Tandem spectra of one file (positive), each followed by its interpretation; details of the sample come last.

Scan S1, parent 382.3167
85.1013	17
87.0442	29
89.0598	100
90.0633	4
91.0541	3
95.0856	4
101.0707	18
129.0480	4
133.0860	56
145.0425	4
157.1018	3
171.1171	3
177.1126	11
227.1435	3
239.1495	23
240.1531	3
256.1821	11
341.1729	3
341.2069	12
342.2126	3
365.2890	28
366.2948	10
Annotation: Small ions: 133.0860 C6H13O3+, 101.0707 C4H9N2O+, 89.0598 C4H9O2+, 87.0442 C4H7O2+, 85.1013 C6H13+. Observed at 601 s.

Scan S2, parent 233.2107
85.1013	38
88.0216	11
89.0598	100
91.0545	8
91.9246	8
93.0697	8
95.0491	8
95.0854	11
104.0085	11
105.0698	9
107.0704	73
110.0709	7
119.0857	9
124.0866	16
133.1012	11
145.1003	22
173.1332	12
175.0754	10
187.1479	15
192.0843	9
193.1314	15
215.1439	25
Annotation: Small ions: 107.0704 C4H11O3+, 89.0598 C4H9O2+, 85.1013 C6H13+. Observed at 601 s.

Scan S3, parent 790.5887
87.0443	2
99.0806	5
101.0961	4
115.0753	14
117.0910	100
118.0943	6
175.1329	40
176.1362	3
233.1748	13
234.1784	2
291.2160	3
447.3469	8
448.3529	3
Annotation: Small ions: 117.0910 C6H13O2+, 115.0753 C6H11O2+, 99.0806 C6H11O+. Observed at 601 s.

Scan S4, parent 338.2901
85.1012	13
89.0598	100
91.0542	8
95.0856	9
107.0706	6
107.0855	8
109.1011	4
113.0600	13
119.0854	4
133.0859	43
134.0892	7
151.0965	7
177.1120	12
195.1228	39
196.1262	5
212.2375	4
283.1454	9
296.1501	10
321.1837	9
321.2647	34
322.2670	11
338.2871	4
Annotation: Small ions: 133.0859 C6H13O3+, 113.0600 C6H9O2+, 107.0855 C8H11+, 107.0706 C4H11O3+, 95.0856 C7H11+, 91.0542 C7H7+, 89.0598 C4H9O2+, 85.1012 C6H13+. Observed at 601 s.

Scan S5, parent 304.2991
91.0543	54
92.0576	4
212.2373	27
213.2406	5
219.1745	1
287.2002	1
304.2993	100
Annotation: Small ions: 91.0543 C7H7+. Observed at 602 s.

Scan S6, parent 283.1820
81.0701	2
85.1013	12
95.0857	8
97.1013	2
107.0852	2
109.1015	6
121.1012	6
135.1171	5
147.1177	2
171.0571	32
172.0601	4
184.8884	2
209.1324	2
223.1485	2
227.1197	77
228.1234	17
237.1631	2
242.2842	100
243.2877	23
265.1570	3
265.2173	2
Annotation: Small ions: 135.1171 C10H15+, 121.1012 C9H13+, 109.1015 C8H13+, 95.0857 C7H11+, 85.1013 C6H13+. Observed at 603 s.

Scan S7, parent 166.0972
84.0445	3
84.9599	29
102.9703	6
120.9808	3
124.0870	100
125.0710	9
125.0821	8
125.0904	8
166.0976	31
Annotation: Small ions: 125.0821 C5H9N4+, 125.0710 C6H9N2O+, 124.0870 C6H10N3+. Observed at 603 s.

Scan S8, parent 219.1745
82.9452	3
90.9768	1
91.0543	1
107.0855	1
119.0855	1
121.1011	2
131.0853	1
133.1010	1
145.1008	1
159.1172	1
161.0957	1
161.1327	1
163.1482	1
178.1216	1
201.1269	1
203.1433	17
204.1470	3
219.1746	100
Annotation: Small ions: 161.1327 C12H17+, 133.1010 C10H13+, 121.1011 C9H13+, 119.0855 C9H11+, 107.0855 C8H11+. Observed at 604 s.

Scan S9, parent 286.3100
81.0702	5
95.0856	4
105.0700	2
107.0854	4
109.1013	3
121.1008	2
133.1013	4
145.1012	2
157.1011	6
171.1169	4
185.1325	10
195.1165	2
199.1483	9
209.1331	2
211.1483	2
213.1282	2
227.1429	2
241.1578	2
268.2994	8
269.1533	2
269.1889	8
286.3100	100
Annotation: Small ions: 81.0702 C6H9+. Observed at 604 s.

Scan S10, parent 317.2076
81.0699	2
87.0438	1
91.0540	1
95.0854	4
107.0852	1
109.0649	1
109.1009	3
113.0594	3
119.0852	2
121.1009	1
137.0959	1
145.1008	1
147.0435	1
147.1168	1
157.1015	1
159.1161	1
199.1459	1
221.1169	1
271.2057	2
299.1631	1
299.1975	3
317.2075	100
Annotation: Small ions: 147.1168 C11H15+, 121.1009 C9H13+, 119.0852 C9H11+, 109.1009 C8H13+, 109.0649 C7H9O+, 107.0852 C8H11+, 95.0854 C7H11+, 91.0540 C7H7+, 87.0438 C4H7O2+, 81.0699 C6H9+. Observed at 605 s.

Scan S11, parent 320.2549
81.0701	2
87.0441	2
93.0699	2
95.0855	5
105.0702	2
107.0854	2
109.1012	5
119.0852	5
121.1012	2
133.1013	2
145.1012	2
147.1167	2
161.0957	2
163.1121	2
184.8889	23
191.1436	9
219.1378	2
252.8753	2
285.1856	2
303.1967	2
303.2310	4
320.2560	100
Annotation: Small ions: 119.0852 C9H11+, 109.1012 C8H13+, 107.0854 C8H11+, 105.0702 C8H9+, 95.0855 C7H11+, 93.0699 C7H9+, 87.0441 C4H7O2+, 81.0701 C6H9+. Observed at 606 s.

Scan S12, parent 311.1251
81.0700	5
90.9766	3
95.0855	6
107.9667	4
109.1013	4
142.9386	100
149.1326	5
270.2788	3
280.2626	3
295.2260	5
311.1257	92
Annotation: Small ions: 149.1326 C11H17+, 95.0855 C7H11+, 81.0700 C6H9+. Observed at 606 s.

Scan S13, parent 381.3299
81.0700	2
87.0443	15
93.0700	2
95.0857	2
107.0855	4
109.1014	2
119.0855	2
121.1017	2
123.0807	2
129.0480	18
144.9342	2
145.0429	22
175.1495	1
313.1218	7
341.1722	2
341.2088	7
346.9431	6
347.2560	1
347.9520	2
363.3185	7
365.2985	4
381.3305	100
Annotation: Small ions: 123.0807 C8H11O+, 121.1017 C9H13+, 119.0855 C9H11+, 109.1014 C8H13+, 107.0855 C8H11+, 95.0857 C7H11+, 93.0700 C7H9+, 87.0443 C4H7O2+, 81.0700 C6H9+. Observed at 608 s.

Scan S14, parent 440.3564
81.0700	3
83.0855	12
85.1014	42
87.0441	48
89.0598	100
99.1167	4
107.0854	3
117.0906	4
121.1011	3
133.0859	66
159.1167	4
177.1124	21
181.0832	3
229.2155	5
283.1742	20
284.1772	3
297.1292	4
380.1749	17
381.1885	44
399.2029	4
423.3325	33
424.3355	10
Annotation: Small ions: 133.0859 C6H13O3+, 89.0598 C4H9O2+, 87.0441 C4H7O2+, 85.1014 C6H13+, 83.0855 C6H11+. Observed at 608 s.

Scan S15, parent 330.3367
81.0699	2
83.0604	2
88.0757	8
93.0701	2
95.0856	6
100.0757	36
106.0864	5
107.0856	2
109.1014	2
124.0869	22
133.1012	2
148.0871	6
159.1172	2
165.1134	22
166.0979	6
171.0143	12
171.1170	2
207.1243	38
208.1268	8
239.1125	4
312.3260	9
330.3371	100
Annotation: Small ions: 124.0869 C6H10N3+, 109.1014 C8H13+, 107.0856 C8H11+, 106.0864 C4H12NO2+, 100.0757 C5H10NO+, 95.0856 C7H11+, 88.0757 C4H10NO+, 83.0604 C4H7N2+, 81.0699 C6H9+. Observed at 608 s.

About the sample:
Source given for the study: environmental samples
Mass spectrometer: Q Exactive
Study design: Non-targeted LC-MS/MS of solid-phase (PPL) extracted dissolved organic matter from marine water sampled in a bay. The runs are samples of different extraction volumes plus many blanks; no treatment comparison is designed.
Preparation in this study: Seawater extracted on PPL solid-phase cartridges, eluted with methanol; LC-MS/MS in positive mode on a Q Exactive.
Material: seawater dissolved organic matter
Extract: PPL solid-phase extraction
Method: positive mode
Data set: Marine DOM Hawaii K-Bay Survey
